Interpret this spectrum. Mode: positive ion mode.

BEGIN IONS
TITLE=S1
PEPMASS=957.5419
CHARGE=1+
203.0549 100 C8H11O6+
441.3728 48 C30H49O2+
85.0289 45 C4H5O2+
437.3407 42 C30H45O2+
423.3617 34 C30H47O+
455.3505 31 C30H47O3+
129.0546 28 C6H9O3+
438.3463 20
159.0285 19 C6H7O5+
147.0650 19 C6H11O4+
185.0445 17 C8H9O5+
349.1137 15 C14H21O10+
111.0443 14 C6H7O2+
141.0182 14 C6H5O4+
109.1013 14 C8H13+
205.1590 13 C14H21O+
231.1744 12 C16H23O+
177.1636 11 C13H21+
END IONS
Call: Best ion formula, uncertain: C49H81O18+. RT 6.9 min.

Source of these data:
Organism: Arachis hypogaea
Instrument: Orbitrap Fusion
Setting: botanical garden, adult live plants
Data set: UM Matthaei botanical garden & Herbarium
